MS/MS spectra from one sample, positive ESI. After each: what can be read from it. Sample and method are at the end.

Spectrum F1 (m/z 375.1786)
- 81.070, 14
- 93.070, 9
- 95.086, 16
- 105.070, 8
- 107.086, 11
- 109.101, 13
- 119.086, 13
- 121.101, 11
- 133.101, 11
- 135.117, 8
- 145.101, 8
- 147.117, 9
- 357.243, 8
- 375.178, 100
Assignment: C19H28NaO6+; most likely C19H28O6 as [M+Na]+. No structure assigned. Elutes at 10.0 min.
Peak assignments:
  81.070 = C6H9+
  93.070 = C7H9+
  95.086 = C7H11+
  105.070 = C8H9+
  107.086 = C8H11+
  109.101 = C8H13+
  119.086 = C9H11+
  121.101 = C9H13+
  135.117 = C10H15+
  145.101 = C11H13+
  147.117 = C11H15+
  375.178 = precursor

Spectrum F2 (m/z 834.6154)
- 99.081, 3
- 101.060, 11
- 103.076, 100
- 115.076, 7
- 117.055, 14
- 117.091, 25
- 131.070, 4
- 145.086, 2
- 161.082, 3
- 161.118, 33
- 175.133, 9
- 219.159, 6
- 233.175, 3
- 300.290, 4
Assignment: Tentative composition C41H88NO15+. Elutes at 10.0 min.
Peak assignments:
  101.060 = C5H9O2+
  103.076 = C5H11O2+
  115.076 = C6H11O2+
  117.055 = C5H9O3+
  117.091 = C6H13O2+
  161.118 = C8H17O3+
  175.133 = C9H19O3+
  219.159 = C11H23O4+
Structure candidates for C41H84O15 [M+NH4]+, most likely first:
  11% CCOCC(O)COC(C)COC(C)COC(C)COC(C)COC(C)COC(C)COC(C)COC(C)COC(C)COC(C)COC(C)COC(C)CO
  9% CC(O)COC(C)COC(C)COC(C)COC(C)COC(C)COC(C)COC(C)COC(C)COC(C)COC(C)COC(C)COC(C)COCCO (in silico)
  4% CC(CO)OCC(C)OCC(C)OCC(C)OCC(C)OCC(C)OCC(C)OCC(C)OCC(C)OCC(C)OCC(C)OCC(C)OCC(C)OCCO (in silico)
  76% other

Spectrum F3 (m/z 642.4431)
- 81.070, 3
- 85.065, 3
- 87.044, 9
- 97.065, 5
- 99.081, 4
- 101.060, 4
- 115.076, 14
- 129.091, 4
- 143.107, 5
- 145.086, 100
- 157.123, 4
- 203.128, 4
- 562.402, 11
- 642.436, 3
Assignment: Tentative composition C31H64NO12+. This ion alone may not settle the call. Elutes at 10.1 min.
Peak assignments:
  87.044 = C4H7O2+
  97.065 = C6H9O+
  115.076 = C6H11O2+
  129.091 = C7H13O2+
  143.107 = C8H15O2+
  145.086 = C7H13O3+
  157.123 = C9H17O2+
  203.128 = C10H19O4+
  642.436 = precursor

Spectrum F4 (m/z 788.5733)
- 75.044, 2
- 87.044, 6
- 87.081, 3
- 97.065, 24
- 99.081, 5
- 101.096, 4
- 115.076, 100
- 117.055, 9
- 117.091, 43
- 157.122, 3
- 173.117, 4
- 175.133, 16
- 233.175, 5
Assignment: Tentative composition C39H82NO14+. Elutes at 10.2 min.
Peak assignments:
  87.044 = C4H7O2+
  97.065 = C6H9O+
  99.081 = C6H11O+
  115.076 = C6H11O2+
  117.055 = C5H9O3+
  117.091 = C6H13O2+
  175.133 = C9H19O3+
  233.175 = C12H25O4+
Structure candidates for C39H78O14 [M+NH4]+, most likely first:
  16% CC(O)COC(C)COC(C)COC(C)COC(C)COC(C)COC(C)COC(C)COC(C)COC(C)COC(C)COC(C)COCC1CO1 (in silico)
  84% other

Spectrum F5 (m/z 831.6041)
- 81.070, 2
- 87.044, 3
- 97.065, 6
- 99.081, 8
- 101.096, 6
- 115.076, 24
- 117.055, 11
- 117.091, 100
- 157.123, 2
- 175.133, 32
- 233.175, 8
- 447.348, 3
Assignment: [M+H]+ of C42H86O15, probably CC(O)COC(C)COC(C)COC(C)COC(C)COC(C)COC(C)COC(C)COC(C)COC(C)COC(C)COC(C)COC(C)COC(C)CO. Likely class: Organooxygen compounds. Elutes at 10.3 min.
Peak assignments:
  97.065 = C6H9O+
  99.081 = C6H11O+
  101.096 = C6H13O+
  115.076 = C6H11O2+
  117.055 = C5H9O3+
  117.091 = C6H13O2+
  175.133 = C9H19O3+
  233.175 = C12H25O4+
Structure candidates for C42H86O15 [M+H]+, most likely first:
  74% CC(O)COC(C)COC(C)COC(C)COC(C)COC(C)COC(C)COC(C)COC(C)COC(C)COC(C)COC(C)COC(C)COC(C)CO
  3% OCCCOCCCOCCCOCCCOCCCOCCCOCCCOCCCOCCCOCCCOCCCOCCCOCCCOCCCO
  23% other

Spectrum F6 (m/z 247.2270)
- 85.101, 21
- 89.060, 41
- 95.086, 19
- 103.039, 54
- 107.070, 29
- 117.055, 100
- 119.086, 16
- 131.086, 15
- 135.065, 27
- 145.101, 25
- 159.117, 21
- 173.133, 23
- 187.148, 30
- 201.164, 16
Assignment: C14H31O3+; most likely C14H30O3 as [M+H]+. No structure assigned. Elutes at 10.4 min.

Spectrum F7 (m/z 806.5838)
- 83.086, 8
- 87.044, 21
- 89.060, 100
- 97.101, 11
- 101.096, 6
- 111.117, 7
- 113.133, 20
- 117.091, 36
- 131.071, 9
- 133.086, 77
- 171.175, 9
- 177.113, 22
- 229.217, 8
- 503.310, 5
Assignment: C39H84NO15+; most likely C39H80O15 as [M+NH4]+. No structure assigned. Elutes at 10.4 min.
Peak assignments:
  83.086 = C6H11+
  87.044 = C4H7O2+
  89.060 = C4H9O2+
  97.101 = C7H13+
  101.096 = C6H13O+
  111.117 = C8H15+
  113.133 = C8H17+
  117.091 = C6H13O2+
  131.071 = C6H11O3+
  171.175 = C11H23O+
  177.113 = C8H17O4+
  229.217 = C14H29O2+
Structure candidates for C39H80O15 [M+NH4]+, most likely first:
  51% CCCCCCCCCCCOCCOCCOCCOCCOCCOCCOCCOCCOCCOCCOCCOCCOCCOCCO
  49% other

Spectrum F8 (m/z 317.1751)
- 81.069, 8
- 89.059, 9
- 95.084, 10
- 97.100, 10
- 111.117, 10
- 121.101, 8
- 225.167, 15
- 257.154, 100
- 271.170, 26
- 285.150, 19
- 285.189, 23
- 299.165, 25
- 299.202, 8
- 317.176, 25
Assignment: C19H25O4+; most likely C19H24O4 as [M+H]+. No structure assigned. Elutes at 10.5 min.
Peak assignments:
  81.069 = C6H9+
  111.117 = C8H15+
  121.101 = C9H13+
  257.154 = C17H21O2+
  271.170 = C18H23O2+
  285.150 = C18H21O3+
  299.165 = C19H23O3+
  317.176 = precursor

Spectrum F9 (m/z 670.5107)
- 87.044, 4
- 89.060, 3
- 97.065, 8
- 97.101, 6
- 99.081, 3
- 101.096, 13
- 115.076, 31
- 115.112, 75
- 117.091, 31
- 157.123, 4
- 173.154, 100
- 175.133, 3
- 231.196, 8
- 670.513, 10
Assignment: C34H72NO11+; most likely C34H68O11 as [M+NH4]+. No structure assigned. Elutes at 11.0 min.
Peak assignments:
  97.065 = C6H9O+
  97.101 = C7H13+
  101.096 = C6H13O+
  115.076 = C6H11O2+
  115.112 = C7H15O+
  117.091 = C6H13O2+
  173.154 = C10H21O2+
  231.196 = C13H27O3+
  670.513 = precursor

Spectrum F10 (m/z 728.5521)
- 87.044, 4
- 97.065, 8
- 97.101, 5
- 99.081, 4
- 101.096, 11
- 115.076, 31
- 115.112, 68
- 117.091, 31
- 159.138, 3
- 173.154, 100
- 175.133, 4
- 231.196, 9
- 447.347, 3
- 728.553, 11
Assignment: Tentative composition C37H78NO12+. This ion alone may not settle the call. Elutes at 11.1 min.
Peak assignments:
  97.065 = C6H9O+
  97.101 = C7H13+
  99.081 = C6H11O+
  101.096 = C6H13O+
  115.076 = C6H11O2+
  115.112 = C7H15O+
  117.091 = C6H13O2+
  173.154 = C10H21O2+
  231.196 = C13H27O3+
  728.553 = precursor

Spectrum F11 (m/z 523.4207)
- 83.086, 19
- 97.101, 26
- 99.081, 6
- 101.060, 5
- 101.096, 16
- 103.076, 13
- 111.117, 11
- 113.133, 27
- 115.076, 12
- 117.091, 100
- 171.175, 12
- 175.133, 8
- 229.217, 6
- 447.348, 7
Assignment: Tentative composition C28H59O8+. This ion alone may not settle the call. Elutes at 11.2 min.
Peak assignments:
  83.086 = C6H11+
  97.101 = C7H13+
  99.081 = C6H11O+
  101.060 = C5H9O2+
  101.096 = C6H13O+
  103.076 = C5H11O2+
  111.117 = C8H15+
  113.133 = C8H17+
  115.076 = C6H11O2+
  117.091 = C6H13O2+
  171.175 = C11H23O+
  175.133 = C9H19O3+
  229.217 = C14H29O2+

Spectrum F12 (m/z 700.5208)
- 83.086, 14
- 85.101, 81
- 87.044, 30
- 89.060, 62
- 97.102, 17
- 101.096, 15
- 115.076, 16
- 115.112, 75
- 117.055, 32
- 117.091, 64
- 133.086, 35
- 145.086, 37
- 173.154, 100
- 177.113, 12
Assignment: C35H74NO12+; most likely C35H70O12 as [M+NH4]+. No structure assigned. Elutes at 11.2 min.
Peak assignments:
  83.086 = C6H11+
  85.101 = C6H13+
  87.044 = C4H7O2+
  89.060 = C4H9O2+
  97.102 = C7H13+
  101.096 = C6H13O+
  115.076 = C6H11O2+
  115.112 = C7H15O+
  117.055 = C5H9O3+
  117.091 = C6H13O2+
  145.086 = C7H13O3+
  173.154 = C10H21O2+
  177.113 = C8H17O4+

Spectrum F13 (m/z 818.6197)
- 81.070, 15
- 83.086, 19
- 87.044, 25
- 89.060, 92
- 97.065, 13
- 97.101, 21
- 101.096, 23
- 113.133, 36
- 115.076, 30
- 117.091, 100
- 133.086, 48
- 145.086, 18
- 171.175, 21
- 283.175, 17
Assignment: Tentative composition C41H88NO14+. Likely class: Organooxygen compounds. Elutes at 11.3 min.
Peak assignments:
  81.070 = C6H9+
  83.086 = C6H11+
  87.044 = C4H7O2+
  89.060 = C4H9O2+
  97.065 = C6H9O+
  97.101 = C7H13+
  101.096 = C6H13O+
  113.133 = C8H17+
  115.076 = C6H11O2+
  117.091 = C6H13O2+
  145.086 = C7H13O3+
  171.175 = C11H23O+
  283.175 = C12H27O7+
Structure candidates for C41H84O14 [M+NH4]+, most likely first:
  21% CCCCCCCCOCC(C)OCC(C)OCC(C)OCC(C)OCC(C)OCC(C)OCC(C)OCCOCCOCCOCCOCCOCCO (in silico)
  79% other

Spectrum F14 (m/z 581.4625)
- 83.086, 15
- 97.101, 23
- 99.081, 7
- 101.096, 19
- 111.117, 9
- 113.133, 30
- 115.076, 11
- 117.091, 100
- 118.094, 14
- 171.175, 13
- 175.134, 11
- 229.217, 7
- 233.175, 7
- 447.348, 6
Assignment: Tentative composition C31H65O9+. This ion alone may not settle the call. Elutes at 11.4 min.
Peak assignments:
  83.086 = C6H11+
  97.101 = C7H13+
  99.081 = C6H11O+
  101.096 = C6H13O+
  111.117 = C8H15+
  113.133 = C8H17+
  115.076 = C6H11O2+
  117.091 = C6H13O2+
  171.175 = C11H23O+
  175.134 = C9H19O3+
  229.217 = C14H29O2+
  233.175 = C12H25O4+

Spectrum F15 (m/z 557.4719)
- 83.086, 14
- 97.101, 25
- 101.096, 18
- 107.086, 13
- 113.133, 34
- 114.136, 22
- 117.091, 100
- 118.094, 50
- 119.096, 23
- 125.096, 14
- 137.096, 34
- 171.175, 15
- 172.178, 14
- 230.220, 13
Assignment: By mass alone: 171.175 C11H23O+, 137.096 C9H13O+, 125.096 C8H13O+, 117.091 C6H13O2+, 113.133 C8H17+, 107.086 C8H11+, 101.096 C6H13O+, 97.101 C7H13+, 83.086 C6H11+. Elutes at 11.4 min.

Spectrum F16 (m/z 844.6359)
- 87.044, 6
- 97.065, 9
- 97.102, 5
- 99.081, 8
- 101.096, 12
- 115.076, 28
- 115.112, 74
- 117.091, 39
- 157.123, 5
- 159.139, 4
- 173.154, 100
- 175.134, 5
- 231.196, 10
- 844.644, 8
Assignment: By mass alone: 173.154 C10H21O2+, 117.091 C6H13O2+, 115.112 C7H15O+, 115.076 C6H11O2+, 101.096 C6H13O+, 99.081 C6H11O+, 97.065 C6H9O+, 87.044 C4H7O2+. Elutes at 11.4 min.

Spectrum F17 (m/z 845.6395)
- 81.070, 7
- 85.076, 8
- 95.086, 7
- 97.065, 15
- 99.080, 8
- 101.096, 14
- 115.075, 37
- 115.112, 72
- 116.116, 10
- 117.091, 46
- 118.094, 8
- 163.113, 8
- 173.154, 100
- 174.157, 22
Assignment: By mass alone: 173.154 C10H21O2+, 117.091 C6H13O2+, 115.112 C7H15O+, 115.075 C6H11O2+, 101.096 C6H13O+, 99.080 C6H11O+, 97.065 C6H9O+, 95.086 C7H11+, 85.076 C4H9N2+, 81.070 C6H9+. Elutes at 11.4 min.

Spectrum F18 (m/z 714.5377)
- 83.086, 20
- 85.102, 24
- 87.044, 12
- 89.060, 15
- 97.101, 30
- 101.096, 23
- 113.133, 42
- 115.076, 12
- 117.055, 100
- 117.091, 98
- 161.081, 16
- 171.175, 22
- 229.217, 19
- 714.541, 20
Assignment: [M+NH4]+ of C36H72O12; a weak lead is CCCCCCCCCCCCCCCC(=O)OCCOCCOCCOCCOCCOCCOCCOCCOCCOCCO or something close to it. Likely class: Fatty Acyls. This scan alone may not settle the call. Elutes at 11.5 min.
Peak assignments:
  83.086 = C6H11+
  85.102 = C6H13+
  87.044 = C4H7O2+
  89.060 = C4H9O2+
  97.101 = C7H13+
  101.096 = C6H13O+
  113.133 = C8H17+
  115.076 = C6H11O2+
  117.055 = C5H9O3+
  117.091 = C6H13O2+
  161.081 = C7H13O4+
  171.175 = C11H23O+
  229.217 = C14H29O2+
  714.541 = precursor
Structure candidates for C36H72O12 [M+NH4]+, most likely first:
  62% CCCCCCCCCCCCCCCC(=O)OCCOCCOCCOCCOCCOCCOCCOCCOCCOCCO
  38% other

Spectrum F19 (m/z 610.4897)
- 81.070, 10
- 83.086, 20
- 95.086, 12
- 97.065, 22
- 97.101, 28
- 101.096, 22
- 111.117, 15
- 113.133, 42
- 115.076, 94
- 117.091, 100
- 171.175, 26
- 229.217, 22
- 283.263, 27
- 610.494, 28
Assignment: Tentative composition C32H68NO9+. This ion alone may not settle the call. Elutes at 11.5 min.
Peak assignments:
  81.070 = C6H9+
  83.086 = C6H11+
  95.086 = C7H11+
  97.065 = C6H9O+
  97.101 = C7H13+
  101.096 = C6H13O+
  111.117 = C8H15+
  113.133 = C8H17+
  115.076 = C6H11O2+
  117.091 = C6H13O2+
  171.175 = C11H23O+
  229.217 = C14H29O2+
  283.263 = C18H35O2+
  610.494 = precursor

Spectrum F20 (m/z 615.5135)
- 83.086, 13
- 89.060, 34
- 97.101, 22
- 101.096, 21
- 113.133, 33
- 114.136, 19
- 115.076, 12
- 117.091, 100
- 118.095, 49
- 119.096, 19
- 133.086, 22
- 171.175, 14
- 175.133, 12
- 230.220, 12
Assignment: By mass alone: 171.175 C11H23O+, 117.091 C6H13O2+, 115.076 C6H11O2+, 113.133 C8H17+, 101.096 C6H13O+, 97.101 C7H13+, 89.060 C4H9O2+, 83.086 C6H11+. Often a marker: 89.060 (polyethylene glycol unit); isomers are possible. Elutes at 11.6 min.

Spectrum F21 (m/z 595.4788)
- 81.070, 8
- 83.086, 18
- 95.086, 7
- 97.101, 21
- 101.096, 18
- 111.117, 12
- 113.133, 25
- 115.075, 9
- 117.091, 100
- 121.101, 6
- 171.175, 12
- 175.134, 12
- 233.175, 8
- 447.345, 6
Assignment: C32H67O9+; most likely C32H66O9 as [M+H]+. No structure assigned. Elutes at 11.6 min.
Peak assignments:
  81.070 = C6H9+
  83.086 = C6H11+
  95.086 = C7H11+
  97.101 = C7H13+
  101.096 = C6H13O+
  111.117 = C8H15+
  113.133 = C8H17+
  115.075 = C6H11O2+
  117.091 = C6H13O2+
  121.101 = C9H13+
  171.175 = C11H23O+
  175.134 = C9H19O3+
  233.175 = C12H25O4+
Structure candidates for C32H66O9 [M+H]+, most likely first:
  10% CCCCCCCCOCC(C)OCC(C)OCC(C)OCC(C)OCC(C)OCC(C)OCC(C)OCC(C)O (in silico)
  90% other

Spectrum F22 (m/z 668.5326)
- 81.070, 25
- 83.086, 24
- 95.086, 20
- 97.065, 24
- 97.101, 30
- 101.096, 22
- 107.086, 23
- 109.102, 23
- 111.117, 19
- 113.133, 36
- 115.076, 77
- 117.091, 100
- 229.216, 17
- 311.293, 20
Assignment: By mass alone: 117.091 C6H13O2+, 115.076 C6H11O2+, 113.133 C8H17+, 111.117 C8H15+, 109.102 C8H13+, 107.086 C8H11+, 101.096 C6H13O+, 97.101 C7H13+, 97.065 C6H9O+, 95.086 C7H11+, 83.086 C6H11+, 81.070 C6H9+. Elutes at 11.7 min.

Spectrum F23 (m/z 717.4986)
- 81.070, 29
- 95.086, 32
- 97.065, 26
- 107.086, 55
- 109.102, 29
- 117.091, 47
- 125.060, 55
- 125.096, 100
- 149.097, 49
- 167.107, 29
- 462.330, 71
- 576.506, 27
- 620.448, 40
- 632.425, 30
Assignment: [M+NH4]+ of C38H66O11; a weak lead is CCC1(C2OC(C3OC(CO)(OC)C(C)CC3C)CC2C)CCC(C2(C)CCC3(CC(O)C(C)C(C(C)C(OC)C(C)C(=O)OC)O3)O2)O1 or something close to it. What was isolated is the M+1 isotope of that ion. Elutes at 11.8 min.

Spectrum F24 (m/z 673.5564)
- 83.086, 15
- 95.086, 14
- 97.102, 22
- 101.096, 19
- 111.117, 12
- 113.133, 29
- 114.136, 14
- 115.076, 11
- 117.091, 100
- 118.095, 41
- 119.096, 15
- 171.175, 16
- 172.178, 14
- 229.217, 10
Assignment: By mass alone: 171.175 C11H23O+, 117.091 C6H13O2+, 115.076 C6H11O2+, 113.133 C8H17+, 111.117 C8H15+, 101.096 C6H13O+, 97.102 C7H13+, 95.086 C7H11+, 83.086 C6H11+. Elutes at 11.8 min.

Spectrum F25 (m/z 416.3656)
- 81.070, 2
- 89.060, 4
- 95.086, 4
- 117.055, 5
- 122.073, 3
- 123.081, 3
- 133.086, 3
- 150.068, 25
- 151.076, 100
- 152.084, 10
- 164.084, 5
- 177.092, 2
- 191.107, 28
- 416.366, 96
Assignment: By mass alone: 151.076 C9H11O2+, 117.055 C5H9O3+. Elutes at 12.0 min.

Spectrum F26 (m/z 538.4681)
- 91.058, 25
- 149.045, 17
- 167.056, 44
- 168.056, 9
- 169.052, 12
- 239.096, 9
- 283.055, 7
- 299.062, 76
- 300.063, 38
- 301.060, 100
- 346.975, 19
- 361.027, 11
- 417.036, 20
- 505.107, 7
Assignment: Composition C29H64NO7+; not identified further. This scan alone may not settle the call. Some main peaks are unassigned, so the spectrum may be mixed. Elutes at 12.1 min.

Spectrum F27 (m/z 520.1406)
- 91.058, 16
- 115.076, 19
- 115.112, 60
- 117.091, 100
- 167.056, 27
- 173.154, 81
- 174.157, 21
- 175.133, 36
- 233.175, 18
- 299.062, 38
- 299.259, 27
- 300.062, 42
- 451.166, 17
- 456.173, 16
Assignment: Reads as siloxane background ion. This scan alone may not settle the call. Elutes at 12.1 min.

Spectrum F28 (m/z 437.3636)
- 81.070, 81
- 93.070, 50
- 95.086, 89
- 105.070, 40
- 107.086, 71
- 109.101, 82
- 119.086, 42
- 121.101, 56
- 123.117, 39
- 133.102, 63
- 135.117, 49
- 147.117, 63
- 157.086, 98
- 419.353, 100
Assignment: Likely the lipid MG 24:3 (C27H48O4, [M+H]+). Elutes at 12.2 min.
Peak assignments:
  81.070 = C6H9+
  93.070 = C7H9+
  95.086 = C7H11+
  105.070 = C8H9+
  107.086 = C8H11+
  109.101 = C8H13+
  119.086 = C9H11+
  121.101 = C9H13+
  123.117 = C9H15+
  135.117 = C10H15+
  147.117 = C11H15+
  157.086 = C8H13O3+
  419.353 = C27H47O3+

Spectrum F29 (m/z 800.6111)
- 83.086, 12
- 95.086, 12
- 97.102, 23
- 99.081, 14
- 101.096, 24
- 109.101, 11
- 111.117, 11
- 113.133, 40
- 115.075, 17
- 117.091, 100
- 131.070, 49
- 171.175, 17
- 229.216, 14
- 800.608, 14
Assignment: By mass alone: 171.175 C11H23O+, 131.070 C6H11O3+, 117.091 C6H13O2+, 115.075 C6H11O2+, 113.133 C8H17+, 111.117 C8H15+, 109.101 C8H13+, 101.096 C6H13O+, 99.081 C6H11O+, 97.102 C7H13+, 95.086 C7H11+, 83.086 C6H11+. Elutes at 12.2 min.

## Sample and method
Source given for the study: environmental samples
Mass spectrometer: Q Exactive
Run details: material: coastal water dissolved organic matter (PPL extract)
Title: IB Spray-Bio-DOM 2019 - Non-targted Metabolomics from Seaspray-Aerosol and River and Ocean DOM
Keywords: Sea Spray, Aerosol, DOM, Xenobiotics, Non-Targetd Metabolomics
